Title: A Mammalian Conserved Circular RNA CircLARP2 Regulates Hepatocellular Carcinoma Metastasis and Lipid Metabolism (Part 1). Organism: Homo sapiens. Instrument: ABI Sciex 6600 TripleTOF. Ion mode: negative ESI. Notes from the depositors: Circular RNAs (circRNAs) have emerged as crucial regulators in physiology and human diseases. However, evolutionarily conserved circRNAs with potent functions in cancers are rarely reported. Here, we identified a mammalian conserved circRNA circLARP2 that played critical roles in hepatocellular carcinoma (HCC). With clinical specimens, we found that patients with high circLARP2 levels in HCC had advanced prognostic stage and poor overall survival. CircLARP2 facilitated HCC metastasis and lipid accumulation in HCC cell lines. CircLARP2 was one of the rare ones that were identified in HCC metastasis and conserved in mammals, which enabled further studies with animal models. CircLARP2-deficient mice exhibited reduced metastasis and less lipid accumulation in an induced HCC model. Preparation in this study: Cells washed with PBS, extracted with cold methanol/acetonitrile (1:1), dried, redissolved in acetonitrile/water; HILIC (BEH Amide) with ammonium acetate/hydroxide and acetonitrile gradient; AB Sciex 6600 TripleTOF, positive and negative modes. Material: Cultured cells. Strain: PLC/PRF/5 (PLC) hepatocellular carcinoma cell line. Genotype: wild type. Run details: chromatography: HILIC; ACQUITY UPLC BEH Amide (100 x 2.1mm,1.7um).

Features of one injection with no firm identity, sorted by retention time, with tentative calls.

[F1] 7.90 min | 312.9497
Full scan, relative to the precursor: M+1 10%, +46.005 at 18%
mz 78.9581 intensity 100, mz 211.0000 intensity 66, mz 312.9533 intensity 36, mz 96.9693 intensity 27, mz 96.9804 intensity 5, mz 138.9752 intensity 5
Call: Ion C5H8NaO10P2-, likely [M+Na-2H]- of C5H10O10P2; structure open. Another ion of the same compound would help confirm this.

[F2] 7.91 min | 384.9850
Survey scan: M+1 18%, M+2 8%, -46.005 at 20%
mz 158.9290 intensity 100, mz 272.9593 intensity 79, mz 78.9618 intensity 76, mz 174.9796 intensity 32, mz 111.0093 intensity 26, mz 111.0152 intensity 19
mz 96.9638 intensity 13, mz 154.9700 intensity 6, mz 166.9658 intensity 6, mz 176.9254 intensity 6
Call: Best ion formula, uncertain: C9H11N2O11P2-. Some main peaks are unassigned, so the spectrum may be mixed.

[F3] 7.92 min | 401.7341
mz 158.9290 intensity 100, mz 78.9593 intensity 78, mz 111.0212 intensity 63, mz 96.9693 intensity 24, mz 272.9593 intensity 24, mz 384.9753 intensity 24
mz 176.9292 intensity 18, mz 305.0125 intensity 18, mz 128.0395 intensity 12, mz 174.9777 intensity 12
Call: Likely inorganic or metal-containing ion.

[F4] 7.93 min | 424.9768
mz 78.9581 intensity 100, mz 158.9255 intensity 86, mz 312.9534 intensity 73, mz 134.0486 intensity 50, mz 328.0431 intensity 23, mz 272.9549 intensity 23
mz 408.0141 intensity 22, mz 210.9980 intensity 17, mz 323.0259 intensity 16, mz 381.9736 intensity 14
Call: Likely inorganic or metal-containing ion.

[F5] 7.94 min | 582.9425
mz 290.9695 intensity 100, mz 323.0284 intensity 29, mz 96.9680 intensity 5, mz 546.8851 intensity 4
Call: Likely inorganic or metal-containing ion.

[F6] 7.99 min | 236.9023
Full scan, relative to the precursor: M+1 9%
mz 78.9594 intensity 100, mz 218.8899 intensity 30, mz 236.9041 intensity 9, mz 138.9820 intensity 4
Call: Likely inorganic or metal-containing ion.

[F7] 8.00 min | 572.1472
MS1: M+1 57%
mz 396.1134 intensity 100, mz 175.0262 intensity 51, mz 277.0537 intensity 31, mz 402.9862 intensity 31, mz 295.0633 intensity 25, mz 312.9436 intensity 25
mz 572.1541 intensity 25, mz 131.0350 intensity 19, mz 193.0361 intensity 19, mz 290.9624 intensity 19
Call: Precursor loses C6H8O6 to 396.1134. No confident formula. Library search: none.

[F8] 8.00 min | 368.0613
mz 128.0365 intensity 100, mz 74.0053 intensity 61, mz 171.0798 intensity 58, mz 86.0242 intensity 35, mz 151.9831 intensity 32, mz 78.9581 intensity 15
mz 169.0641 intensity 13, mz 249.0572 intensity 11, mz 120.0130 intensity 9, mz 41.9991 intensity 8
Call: Ion formula C11H18N3O7S2-; adduct and structure open.

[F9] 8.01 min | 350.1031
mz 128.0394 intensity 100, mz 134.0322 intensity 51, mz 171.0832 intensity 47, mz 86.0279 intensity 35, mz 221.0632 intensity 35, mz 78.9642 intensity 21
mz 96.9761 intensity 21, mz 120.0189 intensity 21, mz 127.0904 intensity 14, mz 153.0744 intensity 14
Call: Ion C12H20N3O7S-, likely [M-H]- of C12H21N3O7S; structure open. Likely class: Carboxylic acids and derivatives. This scan alone may not settle the call.

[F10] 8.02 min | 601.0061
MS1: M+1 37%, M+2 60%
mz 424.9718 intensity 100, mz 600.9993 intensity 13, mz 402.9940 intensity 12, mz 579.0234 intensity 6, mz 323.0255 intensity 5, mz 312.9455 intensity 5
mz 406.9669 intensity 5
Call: Precursor loses C6H8O6 to 424.9718. Best ion formula, uncertain: C15H20N2NaO18P2-. Another ion of the same compound would help confirm this.

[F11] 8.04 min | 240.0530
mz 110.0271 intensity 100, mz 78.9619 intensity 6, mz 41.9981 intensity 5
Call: Best ion formula, uncertain: C10H10NO6-. This scan alone may not settle the call. Some main peaks are unassigned, so the spectrum may be mixed.

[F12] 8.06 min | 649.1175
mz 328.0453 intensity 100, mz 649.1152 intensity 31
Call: Best ion formula, uncertain: C20H27N8O13P2-.

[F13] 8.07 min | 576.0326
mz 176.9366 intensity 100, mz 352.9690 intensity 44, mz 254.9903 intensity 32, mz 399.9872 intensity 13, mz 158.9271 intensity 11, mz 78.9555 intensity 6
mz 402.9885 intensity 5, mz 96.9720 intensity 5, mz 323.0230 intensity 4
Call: Likely inorganic or metal-containing ion. This scan alone may not settle the call.

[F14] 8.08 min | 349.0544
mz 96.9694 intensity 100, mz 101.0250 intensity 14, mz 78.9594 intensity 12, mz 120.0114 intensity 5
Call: Ion C9H18O12P-, likely [M-H]- of C9H19O12P; structure open.

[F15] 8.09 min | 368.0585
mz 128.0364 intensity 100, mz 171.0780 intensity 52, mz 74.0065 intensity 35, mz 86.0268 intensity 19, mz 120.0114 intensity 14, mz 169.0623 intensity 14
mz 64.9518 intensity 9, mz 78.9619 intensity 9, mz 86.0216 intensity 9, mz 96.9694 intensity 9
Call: Ion formula C11H18N3O7S2-; adduct and structure open.

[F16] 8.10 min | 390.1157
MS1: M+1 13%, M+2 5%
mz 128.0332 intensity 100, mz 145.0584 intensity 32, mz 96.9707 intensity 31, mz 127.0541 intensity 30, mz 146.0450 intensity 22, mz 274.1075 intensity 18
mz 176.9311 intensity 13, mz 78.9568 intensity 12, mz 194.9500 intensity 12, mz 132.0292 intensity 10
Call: Ion formula C14H20N3O10-; adduct and structure open.

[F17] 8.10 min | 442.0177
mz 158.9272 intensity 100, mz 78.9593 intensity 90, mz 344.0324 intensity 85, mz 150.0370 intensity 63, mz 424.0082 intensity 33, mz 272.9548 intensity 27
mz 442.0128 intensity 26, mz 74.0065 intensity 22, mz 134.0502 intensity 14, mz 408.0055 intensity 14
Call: Precursor loses H2O to 424.0082. [M-H]- of C10H15N5O11P2, probably Guanosine diphosphate, Nc1nc(=O)c2ncn(C3OC(COP(=O)(O)OP(=O)(O)O)C(O)C3O)c2[nH]1.

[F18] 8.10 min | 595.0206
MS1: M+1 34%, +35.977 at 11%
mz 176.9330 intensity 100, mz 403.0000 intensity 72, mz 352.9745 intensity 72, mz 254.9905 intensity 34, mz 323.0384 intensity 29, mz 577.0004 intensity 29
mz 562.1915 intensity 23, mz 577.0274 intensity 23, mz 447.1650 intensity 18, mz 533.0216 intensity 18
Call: Best ion formula, uncertain: C15H21N2O19P2-. Another ion of the same compound would help confirm this.

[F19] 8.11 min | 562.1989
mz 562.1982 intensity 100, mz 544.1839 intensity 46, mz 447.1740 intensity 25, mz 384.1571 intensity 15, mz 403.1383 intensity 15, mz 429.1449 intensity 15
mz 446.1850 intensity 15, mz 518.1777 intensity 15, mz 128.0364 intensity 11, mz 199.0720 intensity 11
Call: Candidate ion formulas, none certain: C33H28N3O6-, score 0.23. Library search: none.

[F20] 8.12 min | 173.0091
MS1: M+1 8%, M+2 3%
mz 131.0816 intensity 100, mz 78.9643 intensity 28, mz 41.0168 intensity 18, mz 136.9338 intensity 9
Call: Ion formula C6H5O6-; adduct and structure open. Another ion of the same compound would help confirm this. Some main peaks are unassigned, so the spectrum may be mixed.

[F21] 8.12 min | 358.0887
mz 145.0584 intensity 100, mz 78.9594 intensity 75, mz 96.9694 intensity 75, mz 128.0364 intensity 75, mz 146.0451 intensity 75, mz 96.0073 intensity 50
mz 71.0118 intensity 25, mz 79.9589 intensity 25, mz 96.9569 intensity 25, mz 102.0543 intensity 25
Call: Ion formula C13H16N3O9-; adduct and structure open. Another ion of the same compound would help confirm this.

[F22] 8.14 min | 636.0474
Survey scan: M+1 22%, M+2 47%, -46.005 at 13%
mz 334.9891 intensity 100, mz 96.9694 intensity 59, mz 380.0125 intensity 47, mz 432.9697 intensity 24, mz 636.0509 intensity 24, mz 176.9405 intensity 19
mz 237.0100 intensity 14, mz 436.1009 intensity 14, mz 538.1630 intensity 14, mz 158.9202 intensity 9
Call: Precursor loses C8H13NO5 to 432.9697. Best ion formula, uncertain: C17H24N3O19P2-. Likely class: Pyrimidine nucleotides. This scan alone may not settle the call.

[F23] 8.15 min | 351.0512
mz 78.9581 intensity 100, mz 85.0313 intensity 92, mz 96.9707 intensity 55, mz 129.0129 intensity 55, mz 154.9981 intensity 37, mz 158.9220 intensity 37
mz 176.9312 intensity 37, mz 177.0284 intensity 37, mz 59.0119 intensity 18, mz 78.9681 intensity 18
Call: Best ion formula, uncertain: C12H16O10P-. This scan alone may not settle the call. Some main peaks are unassigned, so the spectrum may be mixed. The spectrum may be mixed.

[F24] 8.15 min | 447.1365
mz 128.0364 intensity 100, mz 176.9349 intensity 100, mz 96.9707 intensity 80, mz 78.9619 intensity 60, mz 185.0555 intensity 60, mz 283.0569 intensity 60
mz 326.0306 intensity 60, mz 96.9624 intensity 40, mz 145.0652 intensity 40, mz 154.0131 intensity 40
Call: Best ion formula, uncertain: C14H28N2O12P-. Another ion of the same compound would help confirm this.

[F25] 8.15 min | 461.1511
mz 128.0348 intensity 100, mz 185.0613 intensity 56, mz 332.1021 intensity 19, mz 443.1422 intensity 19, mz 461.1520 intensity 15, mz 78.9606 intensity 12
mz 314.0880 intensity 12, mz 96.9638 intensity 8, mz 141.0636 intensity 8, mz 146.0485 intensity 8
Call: Precursor loses H2O to 443.1422. Fragments with one fitting formula: 128.0348 C5H6NO3-. Candidate ion formulas, none certain: C17H25N4O11-, score 0.23. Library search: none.

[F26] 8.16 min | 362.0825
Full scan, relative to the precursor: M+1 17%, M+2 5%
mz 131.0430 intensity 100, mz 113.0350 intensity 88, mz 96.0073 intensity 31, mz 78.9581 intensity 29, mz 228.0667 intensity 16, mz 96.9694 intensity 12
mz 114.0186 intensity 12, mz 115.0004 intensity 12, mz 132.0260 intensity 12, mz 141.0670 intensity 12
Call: Ion formula C12H16N3O10-; adduct and structure open. This scan alone may not settle the call.

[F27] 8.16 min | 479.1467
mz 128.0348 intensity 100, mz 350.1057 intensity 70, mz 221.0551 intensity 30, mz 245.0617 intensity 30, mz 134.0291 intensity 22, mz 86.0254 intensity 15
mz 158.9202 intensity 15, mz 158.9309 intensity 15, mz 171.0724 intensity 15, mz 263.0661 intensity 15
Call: Precursor loses C5H7NO3 to 350.1057. Fragments with one fitting formula: 128.0348 C5H6NO3-, 86.0254 C3H4NO2-. No confident formula. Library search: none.

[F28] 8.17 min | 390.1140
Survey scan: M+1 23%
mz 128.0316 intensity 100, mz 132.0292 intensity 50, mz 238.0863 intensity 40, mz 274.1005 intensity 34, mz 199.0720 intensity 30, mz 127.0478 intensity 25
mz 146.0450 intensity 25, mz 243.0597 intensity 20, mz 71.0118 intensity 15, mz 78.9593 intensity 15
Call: Ion formula C14H20N3O10-; adduct and structure open.

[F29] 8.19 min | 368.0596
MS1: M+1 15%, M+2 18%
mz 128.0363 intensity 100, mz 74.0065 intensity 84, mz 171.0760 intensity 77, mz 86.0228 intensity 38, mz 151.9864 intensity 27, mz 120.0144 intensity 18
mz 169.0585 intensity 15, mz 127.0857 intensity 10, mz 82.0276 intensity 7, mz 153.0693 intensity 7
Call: Tentatively NC(CCC(=O)NC(CSSCC(N)C(=O)O)C(=O)O)C(=O)O (C11H19N3O7S2, [M-H]-). Likely class: Carboxylic acids and derivatives.
Ranked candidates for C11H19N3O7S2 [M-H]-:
  NC(CCC(=O)NC(CSSCC(N)C(=O)O)C(=O)O)C(=O)O (64%)
  gamma-glutamylcystine, NC(CCC(=O)C(SSCC(N)C(=O)O)C(N)C(=O)O)C(=O)O (5%)
  not listed (31%)

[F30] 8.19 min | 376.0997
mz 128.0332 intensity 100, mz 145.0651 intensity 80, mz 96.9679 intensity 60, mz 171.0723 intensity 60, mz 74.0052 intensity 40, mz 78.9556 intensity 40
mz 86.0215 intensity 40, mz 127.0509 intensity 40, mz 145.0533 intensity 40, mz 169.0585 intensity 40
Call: Ion formula C13H18N3O10-; adduct and structure open. This scan alone may not settle the call.
